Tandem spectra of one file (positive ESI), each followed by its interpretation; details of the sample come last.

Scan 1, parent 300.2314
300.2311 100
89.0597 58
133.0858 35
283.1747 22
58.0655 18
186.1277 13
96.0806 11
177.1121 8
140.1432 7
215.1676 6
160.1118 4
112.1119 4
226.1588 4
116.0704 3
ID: Low-mass fragments fit 160.1118 C11H14N+, 140.1432 C9H18N+, 112.1119 C7H14N+, 96.0806 C6H10N+, 89.0597 C4H9O2+, 58.0655 C3H8N+. It comes off at 157 s.

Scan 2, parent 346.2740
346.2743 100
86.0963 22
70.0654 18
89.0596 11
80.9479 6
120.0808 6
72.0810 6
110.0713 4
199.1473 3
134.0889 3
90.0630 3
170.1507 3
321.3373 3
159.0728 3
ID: Tentative composition C22H36NO2+. It comes off at 155 s.
Annotated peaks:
  m/z 70.0654 C4H8N+
  m/z 72.0810 C4H10N+
  m/z 86.0963 C5H12N+
  m/z 120.0808 C8H10N+
  m/z 199.1473 C15H19+ (loss of C7H17NO2)
  m/z 346.2743 C22H36NO2+ precursor

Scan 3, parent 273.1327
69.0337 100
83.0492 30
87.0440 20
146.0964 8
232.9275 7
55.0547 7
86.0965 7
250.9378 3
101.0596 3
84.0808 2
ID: Likely formula C13H20O6 ([M+H]+, ion C13H21O6+). It comes off at 153 s.
Candidates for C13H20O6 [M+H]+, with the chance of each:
  CC1CCC(=O)OC(C)CC(=O)OC(C)CC(=O)O1 (in silico) 0.15
  CC1CC(=O)OC(CCCC2OC(=O)CC(C)O2)O1 0.11
  CCC1CC(=O)OC(C)CC(=O)OC(C)CC(=O)O1 0.05
  C=C(C)C(=O)OCC(CO)(CO)COC(=O)C(=C)C 0.04
  not listed 0.65
Annotated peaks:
  m/z 55.0547 C4H7+
  m/z 69.0337 C4H5O+
  m/z 83.0492 C5H7O+ (loss of C8H14O5)
  m/z 87.0440 C4H7O2+ (loss of C9H14O4)

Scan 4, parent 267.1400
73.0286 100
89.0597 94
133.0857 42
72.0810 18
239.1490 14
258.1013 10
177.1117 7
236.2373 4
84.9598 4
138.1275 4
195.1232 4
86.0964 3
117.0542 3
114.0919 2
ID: Low-mass fragments fit 89.0597 C4H9O2+, 73.0286 C3H5O2+. It comes off at 150 s.

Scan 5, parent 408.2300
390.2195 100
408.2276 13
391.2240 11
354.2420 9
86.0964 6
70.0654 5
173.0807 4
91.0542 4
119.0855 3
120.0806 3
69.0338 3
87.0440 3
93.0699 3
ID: Tentative composition C23H35ClNO3+. It comes off at 157 s.
Candidates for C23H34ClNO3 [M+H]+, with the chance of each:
  Pinnarine, CC1=CCC2CCCC3(CCCC3C(C)C=CC(O)C=C(Cl)CCOC1=O)N2 0.21
  CC1C=CC(O)C=C(Cl)CCOC(=O)C2CCC3CCCC4(CCCC14)N3C2 0.11
  CCCCCC(O)c1ccc(N2CCC(Cl)C2CC=CCCCC(=O)O)cc1 0.09
  not listed 0.59
Annotated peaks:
  m/z 70.0654 C4H8N+
  m/z 86.0964 C5H12N+
  m/z 354.2420 C23H32NO2+ (loss of H3ClO)
  m/z 390.2195 C23H33ClNO2+ (loss of H2O)
  m/z 408.2276 C23H35ClNO3+ precursor

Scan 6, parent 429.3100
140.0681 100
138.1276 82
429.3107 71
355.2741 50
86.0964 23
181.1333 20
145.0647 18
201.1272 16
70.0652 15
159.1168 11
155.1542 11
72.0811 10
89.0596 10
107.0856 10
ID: Composition C26H41N2O3+; not identified further. It comes off at 152 s.
Annotated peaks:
  m/z 70.0652 C4H8N+
  m/z 72.0811 C4H10N+
  m/z 86.0964 C5H12N+
  m/z 107.0856 C8H11+
  m/z 138.1276 C9H16N+
  m/z 145.0647 C10H9O+
  m/z 155.1542 C9H19N2+
  m/z 159.1168 C12H15+
  m/z 181.1333 C10H17N2O+
  m/z 201.1272 C14H17O+
  m/z 355.2741 C23H35N2O+ (loss of C3H6O2)
  m/z 429.3107 C26H41N2O3+ precursor

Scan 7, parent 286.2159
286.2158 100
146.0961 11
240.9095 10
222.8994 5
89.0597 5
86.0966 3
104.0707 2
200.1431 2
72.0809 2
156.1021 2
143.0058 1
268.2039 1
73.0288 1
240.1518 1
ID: Tentative composition C19H28NO+. It comes off at 155 s.

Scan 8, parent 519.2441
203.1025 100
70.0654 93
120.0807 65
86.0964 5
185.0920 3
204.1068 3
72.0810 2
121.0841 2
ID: Low-mass fragments fit 120.0807 C8H10N+, 70.0654 C4H8N+. Ranked ion formulas (unconfirmed): C25H35N4O8+ (93% of fragment height). It comes off at 153 s.

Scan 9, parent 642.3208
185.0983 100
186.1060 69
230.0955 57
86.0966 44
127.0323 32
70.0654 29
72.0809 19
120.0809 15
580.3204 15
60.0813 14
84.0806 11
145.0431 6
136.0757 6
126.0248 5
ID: Low-mass fragments fit 136.0757 C8H10NO+, 120.0809 C8H10N+, 86.0966 C5H12N+, 84.0806 C5H10N+, 72.0809 C4H10N+, 70.0654 C4H8N+, 60.0813 C3H10N+. It comes off at 164 s.

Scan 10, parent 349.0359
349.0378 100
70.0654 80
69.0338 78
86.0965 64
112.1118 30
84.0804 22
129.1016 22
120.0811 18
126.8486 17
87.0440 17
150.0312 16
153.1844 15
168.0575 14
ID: [M+K]+ of C12H14N4O4S, probably Sulfadimethoxine, COc1cc(NS(=O)(=O)c2ccc(N)cc2)nc(OC)n1. Likely class: Benzene and substituted derivatives. This ion alone may not settle the call. It comes off at 157 s.
Annotated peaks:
  m/z 69.0338 C4H5O+
  m/z 70.0654 C4H8N+
  m/z 84.0804 C5H10N+
  m/z 87.0440 C4H7O2+
  m/z 120.0811 C8H10N+
  m/z 150.0312 C6H9KNO+ (loss of C6H5N3O3S)
  m/z 349.0378 C12H14KN4O4S+ precursor

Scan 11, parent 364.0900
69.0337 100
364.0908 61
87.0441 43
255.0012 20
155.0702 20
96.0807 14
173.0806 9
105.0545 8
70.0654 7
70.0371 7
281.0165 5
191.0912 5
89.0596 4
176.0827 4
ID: Low-mass fragments fit 105.0545 C4H9O3+, 96.0807 C6H10N+, 87.0441 C4H7O2+, 70.0654 C4H8N+, 69.0337 C4H5O+. Ranked ion formulas (unconfirmed): C12H19N3O8P+ (92% of fragment height). It comes off at 159 s.

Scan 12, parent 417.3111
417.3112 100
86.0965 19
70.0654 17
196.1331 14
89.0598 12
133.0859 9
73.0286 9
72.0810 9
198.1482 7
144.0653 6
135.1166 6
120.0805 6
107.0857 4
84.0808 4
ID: Low-mass fragments fit 144.0653 C6H10NO3+, 135.1166 C10H15+, 133.0859 C6H13O3+, 120.0805 C8H10N+, 107.0857 C8H11+, 89.0598 C4H9O2+, 86.0965 C5H12N+, 84.0808 C5H10N+, 73.0286 C3H5O2+, 72.0810 C4H10N+, 70.0654 C4H8N+. It comes off at 149 s.

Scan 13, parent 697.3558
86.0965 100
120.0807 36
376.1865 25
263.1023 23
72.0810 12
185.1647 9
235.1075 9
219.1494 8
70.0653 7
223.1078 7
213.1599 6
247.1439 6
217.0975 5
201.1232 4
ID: Low-mass fragments fit 120.0807 C8H10N+, 86.0965 C5H12N+, 72.0810 C4H10N+, 70.0653 C4H8N+. It comes off at 153 s.

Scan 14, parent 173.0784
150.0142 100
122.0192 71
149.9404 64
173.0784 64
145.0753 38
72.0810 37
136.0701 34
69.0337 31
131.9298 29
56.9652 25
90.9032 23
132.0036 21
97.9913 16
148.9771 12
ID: Tentative composition C6H14NaO4+. This scan alone may not settle the call. Some main peaks are unassigned, so the spectrum may be mixed. It comes off at 150 s.

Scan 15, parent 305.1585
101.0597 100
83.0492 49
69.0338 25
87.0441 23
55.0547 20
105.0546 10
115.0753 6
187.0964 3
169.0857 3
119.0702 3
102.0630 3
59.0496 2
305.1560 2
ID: Likely formula C14H24O7 ([M+H]+, ion C14H25O7+). It comes off at 166 s.
Annotated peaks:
  m/z 55.0547 C4H7+
  m/z 69.0338 C4H5O+
  m/z 83.0492 C5H7O+
  m/z 87.0441 C4H7O2+
  m/z 101.0597 C5H9O2+
  m/z 105.0546 C4H9O3+
  m/z 115.0753 C6H11O2+ (loss of C8H14O5)
  m/z 305.1560 C14H25O7+ precursor

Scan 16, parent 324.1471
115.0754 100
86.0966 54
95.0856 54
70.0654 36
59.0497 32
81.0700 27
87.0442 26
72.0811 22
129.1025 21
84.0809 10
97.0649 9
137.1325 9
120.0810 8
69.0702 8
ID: Low-mass fragments fit 137.1325 C10H17+, 129.1025 C6H13N2O+, 120.0810 C8H10N+, 115.0754 C6H11O2+, 97.0649 C6H9O+, 95.0856 C7H11+, 87.0442 C4H7O2+, 86.0966 C5H12N+, 84.0809 C5H10N+, 81.0700 C6H9+, 72.0811 C4H10N+, 70.0654 C4H8N+, 69.0702 C5H9+, 59.0497 C3H7O+. Ranked ion formulas (unconfirmed): C16H23ClN3O2+ (95% of fragment height); C13H26NO6S+ (89% of fragment height). It comes off at 150 s.

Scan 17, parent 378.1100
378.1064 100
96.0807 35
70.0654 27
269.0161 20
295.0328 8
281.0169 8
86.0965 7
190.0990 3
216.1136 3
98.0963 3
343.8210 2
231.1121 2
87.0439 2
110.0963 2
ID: Low-mass fragments fit 98.0963 C6H12N+, 96.0807 C6H10N+, 87.0439 C4H7O2+, 86.0965 C5H12N+, 70.0654 C4H8N+. It comes off at 164 s.

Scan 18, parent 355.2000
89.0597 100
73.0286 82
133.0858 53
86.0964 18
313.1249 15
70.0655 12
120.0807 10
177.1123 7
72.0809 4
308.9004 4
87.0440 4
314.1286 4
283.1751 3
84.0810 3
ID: Tentative composition C21H27N2O3+. This scan alone may not settle the call. It comes off at 150 s.
Annotated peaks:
  m/z 70.0655 C4H8N+
  m/z 72.0809 C4H10N+
  m/z 73.0286 C3H5O2+
  m/z 86.0964 C5H12N+
  m/z 120.0807 C8H10N+

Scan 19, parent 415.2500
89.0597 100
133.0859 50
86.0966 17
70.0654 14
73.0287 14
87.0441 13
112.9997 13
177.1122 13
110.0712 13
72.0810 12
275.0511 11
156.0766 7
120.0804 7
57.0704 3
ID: Low-mass fragments fit 156.0766 C6H10N3O2+, 133.0859 C6H13O3+, 120.0804 C8H10N+, 110.0712 C5H8N3+, 89.0597 C4H9O2+, 87.0441 C4H7O2+, 86.0966 C5H12N+, 73.0287 C3H5O2+, 72.0810 C4H10N+, 70.0654 C4H8N+. It comes off at 154 s.

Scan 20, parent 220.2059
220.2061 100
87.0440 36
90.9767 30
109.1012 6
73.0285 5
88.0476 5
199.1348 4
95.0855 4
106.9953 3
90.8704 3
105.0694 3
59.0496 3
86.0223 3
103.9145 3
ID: Tentative composition C15H26N+. This scan alone may not settle the call. It comes off at 161 s.

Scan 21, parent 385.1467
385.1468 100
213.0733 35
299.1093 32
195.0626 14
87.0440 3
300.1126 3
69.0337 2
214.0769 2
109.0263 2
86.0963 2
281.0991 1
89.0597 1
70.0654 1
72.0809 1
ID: [M+Na]+ of C16H26O9, probably CC(O)CC(=O)OC(C)CC(=O)OC(C)CC(=O)OC(C)CC(=O)O. Likely class: Carboxylic acids and derivatives. It comes off at 156 s.
Candidates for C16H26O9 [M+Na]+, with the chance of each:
  CC(O)CC(=O)OC(C)CC(=O)OC(C)CC(=O)OC(C)CC(=O)O 0.76
  not listed 0.24
Annotated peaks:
  m/z 69.0337 C4H5O+
  m/z 87.0440 C4H7O2+
  m/z 109.0263 C4H6NaO2+
  m/z 195.0626 C8H12NaO4+ (loss of C8H14O5)
  m/z 213.0733 C8H14NaO5+ (loss of C8H12O4)
  m/z 299.1093 C12H20NaO7+ (loss of C4H6O2)
  m/z 385.1468 C16H26NaO9+ precursor

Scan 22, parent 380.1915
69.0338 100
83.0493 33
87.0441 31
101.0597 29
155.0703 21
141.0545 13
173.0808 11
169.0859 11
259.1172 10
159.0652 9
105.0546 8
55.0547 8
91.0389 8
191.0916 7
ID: Likely formula C16H26O9 ([M+NH4]+, ion C16H30NO9+). It comes off at 161 s.
Candidates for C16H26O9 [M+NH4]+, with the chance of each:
  CC(O)CC(=O)OC(C)CC(=O)OC(C)CC(=O)OC(C)CC(=O)O 0.42
  not listed 0.58
Annotated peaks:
  m/z 55.0547 C4H7+
  m/z 69.0338 C4H5O+
  m/z 83.0493 C5H7O+
  m/z 87.0441 C4H7O2+
  m/z 91.0389 C3H7O3+
  m/z 101.0597 C5H9O2+
  m/z 105.0546 C4H9O3+
  m/z 141.0545 C7H9O3+
  m/z 155.0703 C8H11O3+
  m/z 159.0652 C7H11O4+
  m/z 169.0859 C9H13O3+
  m/z 173.0808 C8H13O4+
  m/z 191.0916 C8H15O5+ (loss of C8H15NO4)
  m/z 259.1172 C12H19O6+ (loss of C4H11NO3)

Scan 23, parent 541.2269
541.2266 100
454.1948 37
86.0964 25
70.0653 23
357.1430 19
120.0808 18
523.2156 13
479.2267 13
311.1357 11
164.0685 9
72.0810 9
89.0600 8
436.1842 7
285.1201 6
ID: Mass differences fit H2O to 523.2156. Low-mass fragments fit 120.0808 C8H10N+, 89.0600 C4H9O2+, 86.0964 C5H12N+, 72.0810 C4H10N+, 70.0653 C4H8N+. It comes off at 153 s.

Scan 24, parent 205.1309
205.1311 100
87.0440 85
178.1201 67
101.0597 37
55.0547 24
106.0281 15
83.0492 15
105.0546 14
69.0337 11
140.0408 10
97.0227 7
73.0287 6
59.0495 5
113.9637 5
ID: Composition C10H18N2NaO+; not identified further. This scan alone may not settle the call. It comes off at 152 s.

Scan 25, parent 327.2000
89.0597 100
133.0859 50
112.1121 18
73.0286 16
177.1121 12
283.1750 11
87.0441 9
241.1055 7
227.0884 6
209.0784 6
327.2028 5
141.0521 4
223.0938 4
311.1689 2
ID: [M+H]+ of C14H30O8, probably heptaethylene glycol, OCCOCCOCCOCCOCCOCCOCCO. Likely class: Organooxygen compounds. It comes off at 161 s.
Candidates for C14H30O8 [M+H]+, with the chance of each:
  heptaethylene glycol, OCCOCCOCCOCCOCCOCCOCCO 0.72
  not listed 0.28
Annotated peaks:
  m/z 73.0286 C3H5O2+
  m/z 87.0441 C4H7O2+
  m/z 89.0597 C4H9O2+ (piece *CCOCCO)
  m/z 133.0859 C6H13O3+ (piece *CCOCCOCCO)
  m/z 177.1121 C8H17O4+ (piece *CCOCCOCCOCCO)
  m/z 283.1750 C12H27O7+ (loss of C2H4O)
  m/z 327.2028 C14H31O8+ precursor

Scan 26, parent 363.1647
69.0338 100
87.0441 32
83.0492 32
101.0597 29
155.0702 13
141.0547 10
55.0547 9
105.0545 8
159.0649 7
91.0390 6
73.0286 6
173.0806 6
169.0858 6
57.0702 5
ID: [M+H]+ of C16H26O9; best candidate, uncertain: CC(O)CC(=O)OC(C)CC(=O)OC(C)CC(=O)OC(C)CC(=O)O. This scan alone may not settle the call. It comes off at 161 s.
Candidates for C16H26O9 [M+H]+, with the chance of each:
  CC(O)CC(=O)OC(C)CC(=O)OC(C)CC(=O)OC(C)CC(=O)O 0.56
  not listed 0.44
Annotated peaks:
  m/z 55.0547 C4H7+
  m/z 57.0702 C4H9+
  m/z 69.0338 C4H5O+
  m/z 73.0286 C3H5O2+
  m/z 83.0492 C5H7O+
  m/z 87.0441 C4H7O2+
  m/z 91.0390 C3H7O3+
  m/z 101.0597 C5H9O2+
  m/z 105.0545 C4H9O3+
  m/z 141.0547 C7H9O3+
  m/z 155.0702 C8H11O3+
  m/z 159.0649 C7H11O4+
  m/z 169.0858 C9H13O3+ (loss of C7H14O6)
  m/z 173.0806 C8H13O4+ (loss of C8H14O5)

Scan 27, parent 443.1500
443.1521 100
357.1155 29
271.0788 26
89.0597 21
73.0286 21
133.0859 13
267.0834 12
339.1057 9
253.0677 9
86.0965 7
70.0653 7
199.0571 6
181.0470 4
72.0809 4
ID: Low-mass fragments fit 89.0597 C4H9O2+, 86.0965 C5H12N+, 73.0286 C3H5O2+, 72.0809 C4H10N+, 70.0653 C4H8N+. It comes off at 158 s.

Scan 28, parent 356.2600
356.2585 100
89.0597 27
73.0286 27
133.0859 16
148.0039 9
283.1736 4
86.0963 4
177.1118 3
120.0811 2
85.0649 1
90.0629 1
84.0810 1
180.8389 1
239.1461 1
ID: Low-mass fragments fit 120.0811 C8H10N+, 89.0597 C4H9O2+, 86.0963 C5H12N+, 73.0286 C3H5O2+. It comes off at 158 s.

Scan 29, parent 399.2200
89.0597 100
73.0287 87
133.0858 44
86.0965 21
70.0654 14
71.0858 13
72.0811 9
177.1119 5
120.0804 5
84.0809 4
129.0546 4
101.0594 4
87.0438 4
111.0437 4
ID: Low-mass fragments fit 120.0804 C8H10N+, 89.0597 C4H9O2+, 86.0965 C5H12N+, 73.0287 C3H5O2+, 72.0811 C4H10N+, 71.0858 C5H11+, 70.0654 C4H8N+. It comes off at 159 s.

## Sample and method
Source given for the study: environmental samples
Acquired on: Q Exactive
Preparation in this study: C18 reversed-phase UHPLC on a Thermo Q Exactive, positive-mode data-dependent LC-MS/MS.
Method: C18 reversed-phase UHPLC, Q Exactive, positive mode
Dataset: EMP 500 Metabolomics
